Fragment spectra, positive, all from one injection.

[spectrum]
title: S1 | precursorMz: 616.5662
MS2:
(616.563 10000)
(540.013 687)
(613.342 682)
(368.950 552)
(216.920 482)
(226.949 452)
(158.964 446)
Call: Reads as inorganic or metal-containing ion. Confidence 0.65. It comes off at 13.0 min.

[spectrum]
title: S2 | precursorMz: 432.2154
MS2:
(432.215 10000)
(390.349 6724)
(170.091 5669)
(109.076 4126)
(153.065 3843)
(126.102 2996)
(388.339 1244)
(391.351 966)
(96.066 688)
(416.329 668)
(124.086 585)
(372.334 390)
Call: Fragments with one fitting formula: 170.091 C7H12N3O2+, 126.102 C6H12N3+, 124.086 C6H10N3+. No formula scored well. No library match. It comes off at 7.0 min.

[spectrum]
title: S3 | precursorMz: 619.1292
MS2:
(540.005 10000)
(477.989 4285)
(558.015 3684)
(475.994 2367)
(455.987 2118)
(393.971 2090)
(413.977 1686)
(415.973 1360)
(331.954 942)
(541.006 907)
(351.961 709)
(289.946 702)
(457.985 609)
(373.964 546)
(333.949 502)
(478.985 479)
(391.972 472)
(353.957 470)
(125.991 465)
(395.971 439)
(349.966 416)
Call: Reads as inorganic or metal-containing ion. Confidence 0.80. It comes off at 6.2 min.

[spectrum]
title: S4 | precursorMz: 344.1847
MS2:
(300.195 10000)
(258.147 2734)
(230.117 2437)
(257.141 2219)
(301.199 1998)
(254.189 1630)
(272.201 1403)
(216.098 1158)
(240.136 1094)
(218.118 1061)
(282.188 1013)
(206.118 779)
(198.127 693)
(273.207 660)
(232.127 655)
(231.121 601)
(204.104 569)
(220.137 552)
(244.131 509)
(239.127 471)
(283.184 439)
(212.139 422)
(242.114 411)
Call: Neutral losses: CO2 to 300.195. Tentative formulas, best first: C20H26NO4+ (52% of fragment height). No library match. It comes off at 5.5 min.

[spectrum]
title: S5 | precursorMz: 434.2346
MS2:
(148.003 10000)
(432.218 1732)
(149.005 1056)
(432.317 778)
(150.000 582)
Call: Tentative composition C22H37NNaO4S+. This ion alone may not settle the call. Confidence 0.53. It comes off at 6.9 min.

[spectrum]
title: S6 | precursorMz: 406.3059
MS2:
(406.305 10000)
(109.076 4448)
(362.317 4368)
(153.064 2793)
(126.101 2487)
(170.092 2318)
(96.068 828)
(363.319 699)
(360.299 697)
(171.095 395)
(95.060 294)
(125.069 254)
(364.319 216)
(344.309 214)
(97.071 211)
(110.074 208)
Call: Neutral losses: CH2O2 to 360.299. Fragments with one fitting formula: 109.076 C6H9N2+, 95.060 C5H7N2+. No formula scored well. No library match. It comes off at 6.4 min.

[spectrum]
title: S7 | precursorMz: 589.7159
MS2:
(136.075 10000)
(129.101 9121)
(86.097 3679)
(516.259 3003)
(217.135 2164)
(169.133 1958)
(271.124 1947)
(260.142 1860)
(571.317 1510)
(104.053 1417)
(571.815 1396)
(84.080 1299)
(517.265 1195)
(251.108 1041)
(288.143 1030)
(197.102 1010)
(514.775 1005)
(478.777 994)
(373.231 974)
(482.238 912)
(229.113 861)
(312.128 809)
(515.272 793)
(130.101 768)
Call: Fragments with one fitting formula: 169.133 C9H17N2O+, 136.075 C8H10NO+, 86.097 C5H12N+. Possible markers: 136.075 (tyrosine immonium), 86.097 (leucine or isoleucine immonium). No formula scored well. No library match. It comes off at 5.4 min.

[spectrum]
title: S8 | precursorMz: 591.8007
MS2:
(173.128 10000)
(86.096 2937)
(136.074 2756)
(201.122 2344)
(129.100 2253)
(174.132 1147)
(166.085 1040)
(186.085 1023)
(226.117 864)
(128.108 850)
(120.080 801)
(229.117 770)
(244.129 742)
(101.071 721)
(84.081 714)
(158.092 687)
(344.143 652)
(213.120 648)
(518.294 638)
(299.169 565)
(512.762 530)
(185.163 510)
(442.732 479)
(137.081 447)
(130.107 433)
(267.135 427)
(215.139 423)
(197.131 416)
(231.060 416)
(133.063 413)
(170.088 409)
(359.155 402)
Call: Fragments with one fitting formula: 173.128 C8H17N2O2+, 120.080 C8H10N+, 86.096 C5H12N+. Possible markers: 86.096 (leucine or isoleucine immonium). No formula scored well. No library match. It comes off at 3.9 min.

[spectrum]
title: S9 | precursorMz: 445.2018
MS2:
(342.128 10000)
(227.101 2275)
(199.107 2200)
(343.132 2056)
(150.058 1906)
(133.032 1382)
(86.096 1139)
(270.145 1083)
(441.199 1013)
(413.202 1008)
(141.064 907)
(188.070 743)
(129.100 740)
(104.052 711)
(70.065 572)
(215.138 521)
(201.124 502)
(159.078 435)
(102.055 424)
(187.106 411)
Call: Fragments with one fitting formula: 86.096 C5H12N+, 70.065 C4H8N+. No formula scored well. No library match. It comes off at 3.9 min.

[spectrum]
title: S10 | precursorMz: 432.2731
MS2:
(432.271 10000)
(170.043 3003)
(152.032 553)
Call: The ion is C23H39NNaO5+. This scan alone may not settle the call. It comes off at 7.5 min.

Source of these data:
Source given for the study: food metagenome
Mass spectrometer: maXis
Preparation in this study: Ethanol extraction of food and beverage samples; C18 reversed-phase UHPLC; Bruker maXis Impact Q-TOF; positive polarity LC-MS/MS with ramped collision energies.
Extract: ethanol
Material: food and beverage
Method: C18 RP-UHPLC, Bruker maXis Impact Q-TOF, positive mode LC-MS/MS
Project: Global Foodomics dataset 3500
